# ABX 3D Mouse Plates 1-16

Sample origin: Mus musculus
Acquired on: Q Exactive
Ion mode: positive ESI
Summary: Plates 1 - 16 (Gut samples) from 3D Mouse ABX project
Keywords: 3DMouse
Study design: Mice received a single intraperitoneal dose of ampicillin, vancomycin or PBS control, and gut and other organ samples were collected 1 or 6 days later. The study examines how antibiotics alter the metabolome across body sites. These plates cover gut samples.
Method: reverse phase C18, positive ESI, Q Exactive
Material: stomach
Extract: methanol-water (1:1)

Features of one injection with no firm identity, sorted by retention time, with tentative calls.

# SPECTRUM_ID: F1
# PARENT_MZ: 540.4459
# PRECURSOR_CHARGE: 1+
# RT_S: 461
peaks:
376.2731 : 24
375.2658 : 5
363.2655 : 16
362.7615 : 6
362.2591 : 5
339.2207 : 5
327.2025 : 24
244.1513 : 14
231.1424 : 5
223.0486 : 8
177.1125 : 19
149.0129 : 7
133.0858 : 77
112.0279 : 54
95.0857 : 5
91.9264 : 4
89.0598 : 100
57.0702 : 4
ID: Best ion formula, uncertain: C28H62NO8+. Estimated probability 0.52.
Peak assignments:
- 327.2025 C14H31O8+
- 95.0857 C7H11+
- 57.0702 C4H9+
Candidates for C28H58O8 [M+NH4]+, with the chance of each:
- CCCCCCCCCCCCCCOCCOCCOCCOCCOCCOCCOCCO 29%
- none of these 71%

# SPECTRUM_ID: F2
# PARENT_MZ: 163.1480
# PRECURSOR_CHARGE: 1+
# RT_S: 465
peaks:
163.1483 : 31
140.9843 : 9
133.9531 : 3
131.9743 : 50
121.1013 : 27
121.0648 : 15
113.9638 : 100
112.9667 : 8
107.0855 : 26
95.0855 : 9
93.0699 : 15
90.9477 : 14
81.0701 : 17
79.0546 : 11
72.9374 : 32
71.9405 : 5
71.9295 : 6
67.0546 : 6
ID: Best ion formula, uncertain: C12H19+. This scan alone may not settle the call. Much of the strong signal is not assigned to this ion.

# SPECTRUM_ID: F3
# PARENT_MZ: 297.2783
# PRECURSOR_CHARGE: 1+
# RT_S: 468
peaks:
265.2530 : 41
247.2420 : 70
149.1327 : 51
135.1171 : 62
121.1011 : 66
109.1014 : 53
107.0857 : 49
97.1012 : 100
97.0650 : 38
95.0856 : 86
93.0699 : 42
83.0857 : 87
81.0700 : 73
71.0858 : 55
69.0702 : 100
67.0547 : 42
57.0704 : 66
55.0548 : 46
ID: Tentatively the lipid FA 18:1 methyl ester (C19H36O2, [M+H]+). Estimated probability 0.65.
Peak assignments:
- 265.2530 C18H33O+
- 247.2420 C18H31+
- 149.1327 C11H17+
- 135.1171 C10H15+
- 121.1011 C9H13+
- 109.1014 C8H13+
- 107.0857 C8H11+
- 97.1012 C7H13+
- 97.0650 C6H9O+
- 95.0856 C7H11+
- 93.0699 C7H9+
- 83.0857 C6H11+
- 81.0700 C6H9+
- 71.0858 C5H11+
- 69.0702 C5H9+
- 67.0547 C5H7+
- 57.0704 C4H9+
- 55.0548 C4H7+

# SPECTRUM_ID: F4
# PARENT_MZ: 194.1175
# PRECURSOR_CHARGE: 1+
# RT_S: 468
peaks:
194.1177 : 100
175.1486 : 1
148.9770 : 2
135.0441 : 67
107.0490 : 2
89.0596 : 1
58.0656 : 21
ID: [M]+ of C11H16NO2; best candidate, uncertain: (4-carboxyphenyl)methyl-trimethylazanium, C[N+](C)(C)Cc1ccc(C(=O)O)cc1. Estimated probability 0.57.
Peak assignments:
- 194.1177 precursor
- 135.0441 C8H7O2+
- 58.0656 C3H8N+
Candidates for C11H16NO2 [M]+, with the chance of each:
- (4-carboxyphenyl)methyl-trimethylazanium, C[N+](C)(C)Cc1ccc(C(=O)O)cc1 57%
- (3-carboxyphenyl)methyl-trimethylazanium, C[N+](C)(C)Cc1cccc(C(=O)O)c1 6%
- none of these 37%

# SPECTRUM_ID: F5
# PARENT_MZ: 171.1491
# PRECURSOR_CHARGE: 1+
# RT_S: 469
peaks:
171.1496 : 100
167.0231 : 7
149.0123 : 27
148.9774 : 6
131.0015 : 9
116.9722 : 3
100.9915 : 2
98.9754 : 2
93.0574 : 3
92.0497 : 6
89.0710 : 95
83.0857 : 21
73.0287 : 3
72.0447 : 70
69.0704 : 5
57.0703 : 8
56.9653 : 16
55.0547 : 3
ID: [M+H]+ of C9H18N2O; best candidate, uncertain: 3-Cyclohexyl-1,1-dimethylurea, CN(C)C(=O)NC1CCCCC1. Estimated probability 0.51.
Peak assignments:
- 171.1496 precursor
- 92.0497 C6H6N+
- 89.0710 C3H9N2O+
- 83.0857 C6H11+
- 72.0447 C3H6NO+
- 69.0704 C5H9+
- 57.0703 C4H9+
Candidates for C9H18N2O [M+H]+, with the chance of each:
- 3-Cyclohexyl-1,1-dimethylurea, CN(C)C(=O)NC1CCCCC1 51%
- none of these 49%

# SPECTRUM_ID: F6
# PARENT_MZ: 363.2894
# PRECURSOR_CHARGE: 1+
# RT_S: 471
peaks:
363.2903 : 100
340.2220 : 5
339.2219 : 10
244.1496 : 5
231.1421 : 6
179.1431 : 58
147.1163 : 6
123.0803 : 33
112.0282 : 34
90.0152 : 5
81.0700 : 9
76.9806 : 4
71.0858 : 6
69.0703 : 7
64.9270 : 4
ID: Best ion formula, uncertain: C23H39O3+. This scan alone may not settle the call. Estimated probability 0.87.
Peak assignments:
- 363.2903 precursor
- 179.1431 C12H19O+
- 147.1163 C11H15+
- 123.0803 C8H11O+
- 81.0700 C6H9+
- 71.0858 C5H11+
- 69.0703 C5H9+

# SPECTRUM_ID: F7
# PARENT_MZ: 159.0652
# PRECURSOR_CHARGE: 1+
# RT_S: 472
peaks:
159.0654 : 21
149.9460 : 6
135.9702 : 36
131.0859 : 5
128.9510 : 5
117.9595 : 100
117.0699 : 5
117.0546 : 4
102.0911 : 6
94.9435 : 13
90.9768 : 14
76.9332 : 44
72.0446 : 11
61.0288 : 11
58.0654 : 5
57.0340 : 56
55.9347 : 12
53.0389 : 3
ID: Best ion formula, uncertain: C7H11O4+. This scan alone may not settle the call.

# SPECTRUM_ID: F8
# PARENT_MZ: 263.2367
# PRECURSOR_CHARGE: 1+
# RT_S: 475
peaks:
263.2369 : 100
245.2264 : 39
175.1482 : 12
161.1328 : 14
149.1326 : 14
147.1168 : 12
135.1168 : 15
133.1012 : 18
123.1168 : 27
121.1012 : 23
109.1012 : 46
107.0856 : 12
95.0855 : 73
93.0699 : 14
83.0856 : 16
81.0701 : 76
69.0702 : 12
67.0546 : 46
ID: Composition C18H31O+; not identified further. Estimated probability 1.00.
Peak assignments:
- 263.2369 precursor
- 245.2264 C18H29+
- 175.1482 C13H19+
- 161.1328 C12H17+
- 149.1326 C11H17+
- 147.1168 C11H15+
- 135.1168 C10H15+
- 133.1012 C10H13+
- 123.1168 C9H15+
- 121.1012 C9H13+
- 109.1012 C8H13+
- 107.0856 C8H11+
- 95.0855 C7H11+
- 93.0699 C7H9+
- 83.0856 C6H11+
- 81.0701 C6H9+
- 69.0702 C5H9+
- 67.0546 C5H7+
